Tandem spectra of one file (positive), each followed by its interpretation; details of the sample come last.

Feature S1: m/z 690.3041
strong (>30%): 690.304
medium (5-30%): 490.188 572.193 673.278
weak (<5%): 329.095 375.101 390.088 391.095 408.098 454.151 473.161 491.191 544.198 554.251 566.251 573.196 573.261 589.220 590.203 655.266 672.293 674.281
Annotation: Neutral losses: NH3 to 673.278, H2O to 672.293. No confident formula. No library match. RT = 2.9 min

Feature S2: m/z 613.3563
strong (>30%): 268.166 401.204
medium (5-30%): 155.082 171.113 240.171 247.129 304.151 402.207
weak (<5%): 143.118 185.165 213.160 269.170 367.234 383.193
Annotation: C28H49N6O9+; most likely C28H48N6O9 as [M+H]+. No structure assigned. This scan alone may not settle the call. RT = 2.9 min.
Annotated peaks: 155.082 = C7H11N2O2+ | 171.113 = C8H15N2O2+ | 185.165 = C10H21N2O+ | 240.171 = C12H22N3O2+ | 247.129 = C10H19N2O5+ | 268.166 = C13H22N3O3+ | 304.151 = C12H22N3O6+ | 401.204 = C17H29N4O7+

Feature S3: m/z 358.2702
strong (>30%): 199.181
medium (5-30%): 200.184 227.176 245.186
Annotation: C18H36N3O4+; most likely C18H35N3O4 as [M+H]+. No structure assigned. RT = 2.9 min.
Annotated peaks: 199.181 = C11H23N2O+ | 227.176 = C12H23N2O2+ | 245.186 = C12H25N2O3+
Ranked candidates for C18H35N3O4 [M+H]+: 0.17 Leu-leu-leu, CC(C)CC(N)C(=O)NC(CC(C)C)C(=O)NC(CC(C)C)C(=O)O | 0.03 Ile-Ile-Ile, CCC(C)C(N)C(=O)NC(C(=O)NC(C(=O)O)C(C)CC)C(C)CC | 0.80 none of these

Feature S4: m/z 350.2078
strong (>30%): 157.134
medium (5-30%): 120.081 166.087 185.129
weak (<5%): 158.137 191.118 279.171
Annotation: Tentatively Ala-Leu-Phe, CC(C)CC(NC(=O)C(C)N)C(=O)NC(Cc1ccccc1)C(=O)O or a related isomer (C18H27N3O4, [M+H]+). RT = 3.0 min.
Annotated peaks: 120.081 = C8H10N+ | 157.134 = C8H17N2O+ | 166.087 = C9H12NO2+ | 185.129 = C9H17N2O2+ | 279.171 = C15H23N2O3+ (C3H5NO lost)

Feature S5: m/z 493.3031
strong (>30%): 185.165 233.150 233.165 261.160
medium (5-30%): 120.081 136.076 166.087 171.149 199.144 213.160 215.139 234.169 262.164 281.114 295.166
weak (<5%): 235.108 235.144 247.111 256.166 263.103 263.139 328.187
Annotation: Ion formula probably C25H41N4O6+. RT = 3.0 min.
Annotated peaks: 120.081 = C8H10N+ | 136.076 = C8H10NO+ | 166.087 = C9H12NO2+ | 171.149 = C9H19N2O+ | 185.165 = C10H21N2O+ | 199.144 = C10H19N2O2+ | 213.160 = C11H21N2O2+ | 215.139 = C10H19N2O3+ | 233.150 = C10H21N2O4+ | 233.165 = C14H21N2O+ | 235.108 = C12H15N2O3+ | 261.160 = C15H21N2O2+ | 281.114 = C13H17N2O5+ | 295.166 = C15H23N2O4+

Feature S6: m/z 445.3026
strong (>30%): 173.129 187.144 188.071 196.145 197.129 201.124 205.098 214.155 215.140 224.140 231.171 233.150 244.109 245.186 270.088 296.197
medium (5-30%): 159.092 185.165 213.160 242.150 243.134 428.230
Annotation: Ion formula probably C21H41N4O6+. RT = 3.0 min.
Annotated peaks: 159.092 = C10H11N2+ | 173.129 = C8H17N2O2+ | 185.165 = C10H21N2O+ | 187.144 = C9H19N2O2+ | 188.071 = C11H10NO2+ | 196.145 = C10H18N3O+ | 197.129 = C10H17N2O2+ | 201.124 = C9H17N2O3+ | 205.098 = C11H13N2O2+ | 213.160 = C11H21N2O2+ | 214.155 = C10H20N3O2+ | 215.140 = C10H19N2O3+ | 224.140 = C11H18N3O2+ | 231.171 = C11H23N2O3+ | 233.150 = C10H21N2O4+ | 242.150 = C11H20N3O3+ | 243.134 = C11H19N2O4+ | 244.109 = C13H14N3O2+ | 245.186 = C12H25N2O3+ | 296.197 = C15H26N3O3+

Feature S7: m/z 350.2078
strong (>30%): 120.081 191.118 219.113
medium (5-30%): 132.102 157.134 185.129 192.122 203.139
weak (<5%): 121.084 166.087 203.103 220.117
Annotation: Tentatively Ala-Phe-Ile, CCC(C)C(NC(=O)C(Cc1ccccc1)NC(=O)C(C)N)C(=O)O or a related isomer (C18H27N3O4, [M+H]+). RT = 3.1 min.
Annotated peaks: 120.081 = C8H10N+ | 132.102 = C6H14NO2+ | 157.134 = C8H17N2O+ | 166.087 = C9H12NO2+ | 185.129 = C9H17N2O2+ | 191.118 = C11H15N2O+ | 203.139 = C9H19N2O3+ | 219.113 = C12H15N2O2+
Ranked candidates for C18H27N3O4 [M+H]+: 0.16 Ala-Phe-Leu, CC(C)CC(NC(=O)C(Cc1ccccc1)NC(=O)C(C)N)C(=O)O | 0.12 Ala-Phe-Ile, CCC(C)C(NC(=O)C(Cc1ccccc1)NC(=O)C(C)N)C(=O)O | 0.72 none of these

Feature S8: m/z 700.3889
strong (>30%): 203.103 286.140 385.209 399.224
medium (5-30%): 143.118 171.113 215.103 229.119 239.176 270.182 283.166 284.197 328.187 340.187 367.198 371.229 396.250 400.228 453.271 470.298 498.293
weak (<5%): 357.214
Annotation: C31H54N7O11+; most likely C31H53N7O11 as [M+H]+. No structure assigned. RT = 3.1 min.
Annotated peaks: 143.118 = C7H15N2O+ | 171.113 = C8H15N2O2+ | 203.103 = C8H15N2O4+ | 215.103 = C9H15N2O4+ | 229.119 = C10H17N2O4+ | 239.176 = C13H23N2O2+ | 270.182 = C13H24N3O3+ | 283.166 = C14H23N2O4+ | 284.197 = C14H26N3O3+ | 286.140 = C12H20N3O5+ | 328.187 = C15H26N3O5+ | 357.214 = C16H29N4O5+ | 367.198 = C17H27N4O5+ | 371.229 = C17H31N4O5+ | 385.209 = C17H29N4O6+ | 396.250 = C20H34N3O5+ | 399.224 = C18H31N4O6+

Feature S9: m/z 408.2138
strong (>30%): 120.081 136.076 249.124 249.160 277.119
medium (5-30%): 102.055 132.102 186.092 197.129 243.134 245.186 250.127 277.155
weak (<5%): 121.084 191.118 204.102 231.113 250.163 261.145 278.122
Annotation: Tentatively Phe-Leu-Glu, CC(C)CC(NC(=O)C(N)Cc1ccccc1)C(=O)NC(CCC(=O)O)C(=O)O or a related isomer (C20H29N3O6, [M+H]+). RT = 3.1 min.
Annotated peaks: 102.055 = C4H8NO2+ | 120.081 = C8H10N+ | 132.102 = C6H14NO2+ | 136.076 = C8H10NO+ | 186.092 = C12H12NO+ | 197.129 = C10H17N2O2+ | 243.134 = C11H19N2O4+ | 245.186 = C12H25N2O3+ | 249.124 = C13H17N2O3+ | 249.160 = C14H21N2O2+ | 277.119 = C14H17N2O4+ | 277.155 = C15H21N2O3+

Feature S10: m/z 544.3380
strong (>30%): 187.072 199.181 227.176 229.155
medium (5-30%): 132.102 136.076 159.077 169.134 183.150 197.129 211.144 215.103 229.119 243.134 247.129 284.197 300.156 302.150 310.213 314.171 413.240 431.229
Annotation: Fragments with one fitting formula: 169.134 C9H17N2O+, 159.077 C6H11N2O3+, 136.076 C8H10NO+, 132.102 C6H14NO2+. Formula candidates: C30H46N3O6+ 0.22. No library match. RT = 3.1 min

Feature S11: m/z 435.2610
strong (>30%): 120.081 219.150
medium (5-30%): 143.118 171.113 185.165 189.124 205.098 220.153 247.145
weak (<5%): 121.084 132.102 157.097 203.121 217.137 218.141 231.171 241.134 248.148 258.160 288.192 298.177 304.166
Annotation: C22H35N4O5+; most likely C22H34N4O5 as [M+H]+. No structure assigned. Class: Polypeptides. This scan alone may not settle the call. RT = 3.1 min.
Annotated peaks: 120.081 = C8H10N+ | 143.118 = C7H15N2O+ | 171.113 = C8H15N2O2+ | 185.165 = C10H21N2O+ | 189.124 = C8H17N2O3+ | 205.098 = C11H13N2O2+ | 219.150 = C13H19N2O+ | 247.145 = C14H19N2O2+ | 258.160 = C15H20N3O+ | 298.177 = C14H24N3O4+ | 304.166 = C16H22N3O3+

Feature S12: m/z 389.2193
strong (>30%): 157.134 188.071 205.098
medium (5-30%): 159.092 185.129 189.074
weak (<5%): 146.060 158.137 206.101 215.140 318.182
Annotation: Tentatively CC(C)CC(NC(=O)C(C)N)C(=O)NC(Cc1c[nH]c2ccccc12)C(=O)O or a related isomer (C20H28N4O4, [M+H]+). Class: Polypeptides. RT = 3.1 min.
Annotated peaks: 146.060 = C9H8NO+ | 157.134 = C8H17N2O+ | 159.092 = C10H11N2+ | 185.129 = C9H17N2O2+ | 188.071 = C11H10NO2+ | 205.098 = C11H13N2O2+ | 318.182 = C17H24N3O3+ (C3H5NO lost)
Ranked candidates for C20H28N4O4 [M+H]+: 0.31 CC(C)CC(NC(=O)C(C)N)C(=O)NC(Cc1c[nH]c2ccccc12)C(=O)O | 0.04 CCC(C)C(NC(=O)C(C)N)C(=O)NC(Cc1c[nH]c2ccccc12)C(=O)O | 0.65 none of these

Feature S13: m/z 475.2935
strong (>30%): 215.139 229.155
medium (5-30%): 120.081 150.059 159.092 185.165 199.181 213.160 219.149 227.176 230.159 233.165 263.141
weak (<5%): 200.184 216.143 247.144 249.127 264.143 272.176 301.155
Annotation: C25H39N4O5+; most likely C25H38N4O5 as [M+H]+. No structure assigned. This scan alone may not settle the call. RT = 3.2 min.
Annotated peaks: 120.081 = C8H10N+ | 159.092 = C10H11N2+ | 185.165 = C10H21N2O+ | 199.181 = C11H23N2O+ | 213.160 = C11H21N2O2+ | 215.139 = C10H19N2O3+ | 219.149 = C13H19N2O+ | 227.176 = C12H23N2O2+ | 229.155 = C11H21N2O3+ | 233.165 = C14H21N2O+ | 272.176 = C16H22N3O+

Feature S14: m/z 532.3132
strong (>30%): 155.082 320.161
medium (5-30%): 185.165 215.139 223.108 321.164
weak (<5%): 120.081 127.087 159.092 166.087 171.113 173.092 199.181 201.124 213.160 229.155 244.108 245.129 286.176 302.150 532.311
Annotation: C25H43N5NaO6+; most likely C25H43N5O6 as [M+Na]+. No structure assigned. Another ion of the same compound would help confirm this. RT = 3.2 min.
Annotated peaks: 127.087 = C6H11N2O+ | 155.082 = C7H11N2O2+ | 185.165 = C10H21N2O+ | 213.160 = C11H21N2O2+ | 215.139 = C10H19N2O3+ | 223.108 = C11H15N2O3+ | 320.161 = C16H22N3O4+ | 532.311 = C25H43N5NaO6+ precursor

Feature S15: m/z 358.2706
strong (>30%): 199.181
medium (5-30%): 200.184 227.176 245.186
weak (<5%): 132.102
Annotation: C18H36N3O4+; most likely C18H35N3O4 as [M+H]+. No structure assigned. RT = 3.2 min.
Annotated peaks: 199.181 = C11H23N2O+ | 227.176 = C12H23N2O2+ | 245.186 = C12H25N2O3+
Ranked candidates for C18H35N3O4 [M+H]+: 0.17 Leu-leu-leu, CC(C)CC(N)C(=O)NC(CC(C)C)C(=O)NC(CC(C)C)C(=O)O | 0.03 Ile-Ile-Ile, CCC(C)C(N)C(=O)NC(C(=O)NC(C(=O)O)C(C)CC)C(C)CC | 0.80 none of these

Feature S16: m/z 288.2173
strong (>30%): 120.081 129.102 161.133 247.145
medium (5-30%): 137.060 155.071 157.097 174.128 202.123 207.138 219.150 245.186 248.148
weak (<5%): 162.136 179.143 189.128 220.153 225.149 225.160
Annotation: Ion formula C15H30NO4+; adduct and structure open. This scan alone may not settle the call. Much of the strong signal is not assigned to this ion. RT = 3.3 min

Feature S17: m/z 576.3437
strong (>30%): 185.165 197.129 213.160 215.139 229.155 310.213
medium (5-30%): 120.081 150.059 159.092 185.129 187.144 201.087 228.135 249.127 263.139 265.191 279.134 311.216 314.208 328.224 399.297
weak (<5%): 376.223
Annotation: Ion formula probably C26H50N5O7S+. Class: Carboxylic acids and derivatives. RT = 3.3 min.
Annotated peaks: 120.081 = C8H10N+ | 150.059 = C5H12NO2S+ | 159.092 = C10H11N2+ | 185.129 = C9H17N2O2+ | 185.165 = C10H21N2O+ | 187.144 = C9H19N2O2+ | 197.129 = C10H17N2O2+ | 201.087 = C8H13N2O4+ | 213.160 = C11H21N2O2+ | 215.139 = C10H19N2O3+ | 228.135 = C10H18N3O3+ | 229.155 = C11H21N2O3+ | 263.139 = C14H19N2O3+ | 265.191 = C15H25N2O2+ | 279.134 = C14H19N2O4+ | 310.213 = C16H28N3O3+ | 314.208 = C15H28N3O4+ | 328.224 = C16H30N3O4+ | 399.297 = C20H39N4O4+

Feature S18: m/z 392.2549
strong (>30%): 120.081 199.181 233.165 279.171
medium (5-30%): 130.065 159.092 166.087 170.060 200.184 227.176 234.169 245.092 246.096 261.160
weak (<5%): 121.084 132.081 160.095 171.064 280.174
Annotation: Tentatively Leu-Ile-Phe, CCC(C)C(NC(=O)C(N)CC(C)C)C(=O)NC(Cc1ccccc1)C(=O)O or a related isomer (C21H33N3O4, [M+H]+). Class: Polypeptides. RT = 3.4 min.
Annotated peaks: 120.081 = C8H10N+ | 130.065 = C9H8N+ | 159.092 = C10H11N2+ | 166.087 = C9H12NO2+ | 170.060 = C11H8NO+ | 199.181 = C11H23N2O+ | 227.176 = C12H23N2O2+ | 233.165 = C14H21N2O+ | 261.160 = C15H21N2O2+ | 279.171 = C15H23N2O3+

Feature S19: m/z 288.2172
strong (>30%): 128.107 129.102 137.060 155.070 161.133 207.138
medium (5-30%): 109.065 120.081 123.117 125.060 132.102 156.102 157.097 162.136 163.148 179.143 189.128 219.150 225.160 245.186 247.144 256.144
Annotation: Ion formula probably C15H30NO4+. RT = 3.4 min.
Annotated peaks: 109.065 = C7H9O+ | 120.081 = C8H10N+ | 123.117 = C9H15+ | 125.060 = C7H9O2+ | 128.107 = C7H14NO+ | 132.102 = C6H14NO2+ | 137.060 = C8H9O2+ | 155.070 = C8H11O3+ | 156.102 = C8H14NO2+ | 161.133 = C12H17+ | 163.148 = C12H19+ | 179.143 = C12H19O+ | 189.128 = C13H17O+ (C2H13NO3 lost) | 207.138 = C13H19O2+ (C2H11NO2 lost)

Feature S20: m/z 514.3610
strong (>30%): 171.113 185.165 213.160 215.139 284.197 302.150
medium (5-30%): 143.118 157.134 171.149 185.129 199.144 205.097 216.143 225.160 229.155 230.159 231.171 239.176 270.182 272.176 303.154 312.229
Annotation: C25H48N5O6+; most likely C25H47N5O6 as [M+H]+. No structure assigned. This scan alone may not settle the call. RT = 3.4 min.
Annotated peaks: 143.118 = C7H15N2O+ | 157.134 = C8H17N2O+ | 171.113 = C8H15N2O2+ | 171.149 = C9H19N2O+ | 185.129 = C9H17N2O2+ | 185.165 = C10H21N2O+ | 199.144 = C10H19N2O2+ | 205.097 = C11H13N2O2+ | 213.160 = C11H21N2O2+ | 215.139 = C10H19N2O3+ | 225.160 = C12H21N2O2+ | 229.155 = C11H21N2O3+ | 231.171 = C11H23N2O3+ | 239.176 = C13H23N2O2+ | 270.182 = C13H24N3O3+ | 272.176 = C16H22N3O+ | 284.197 = C14H26N3O3+ | 312.229 = C16H30N3O3+

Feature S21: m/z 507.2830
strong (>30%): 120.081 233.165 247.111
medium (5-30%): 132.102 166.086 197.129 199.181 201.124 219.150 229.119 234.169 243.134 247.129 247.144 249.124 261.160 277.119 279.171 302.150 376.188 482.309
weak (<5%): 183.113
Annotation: C25H39N4O7+; most likely C25H38N4O7 as [M+H]+. No structure assigned. This scan alone may not settle the call. RT = 3.4 min.
Annotated peaks: 120.081 = C8H10N+ | 132.102 = C6H14NO2+ | 166.086 = C9H12NO2+ | 183.113 = C9H15N2O2+ | 197.129 = C10H17N2O2+ | 199.181 = C11H23N2O+ | 201.124 = C9H17N2O3+ | 219.150 = C13H19N2O+ | 229.119 = C10H17N2O4+ | 233.165 = C14H21N2O+ | 243.134 = C11H19N2O4+ | 247.111 = C18H15O+ | 247.129 = C10H19N2O5+ | 247.144 = C14H19N2O2+ | 249.124 = C13H17N2O3+ | 261.160 = C15H21N2O2+ | 277.119 = C14H17N2O4+ | 279.171 = C15H23N2O3+ | 302.150 = C16H20N3O3+ | 376.188 = C19H26N3O5+

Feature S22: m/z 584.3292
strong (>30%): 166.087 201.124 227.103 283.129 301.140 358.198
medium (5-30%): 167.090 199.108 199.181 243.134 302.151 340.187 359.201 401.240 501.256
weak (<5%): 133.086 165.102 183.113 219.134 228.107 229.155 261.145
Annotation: C27H46N5O9+; most likely C27H45N5O9 as [M+H]+. No structure assigned. This scan alone may not settle the call. RT = 3.5 min.
Annotated peaks: 166.087 = C9H12NO2+ | 199.108 = C9H15N2O3+ | 199.181 = C11H23N2O+ | 201.124 = C9H17N2O3+ | 219.134 = C9H19N2O4+ | 227.103 = C10H15N2O4+ | 243.134 = C11H19N2O4+ | 261.145 = C11H21N2O5+ | 283.129 = C13H19N2O5+ | 301.140 = C13H21N2O6+ | 340.187 = C16H26N3O5+ | 358.198 = C16H28N3O6+ | 401.240 = C18H33N4O6+ | 501.256 = C22H37N4O9+ (C5H9N lost)

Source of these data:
Sample origin: Streptomyces sp.
Acquired on: Q Exactive
Preparation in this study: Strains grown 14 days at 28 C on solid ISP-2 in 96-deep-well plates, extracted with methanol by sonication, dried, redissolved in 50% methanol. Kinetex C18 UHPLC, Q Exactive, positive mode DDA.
Run details: time: 14 days; material: culture extract; extract: methanol; method: C18 reversed phase, positive mode DDA, Q Exactive; medium: ISP-2 agar
Data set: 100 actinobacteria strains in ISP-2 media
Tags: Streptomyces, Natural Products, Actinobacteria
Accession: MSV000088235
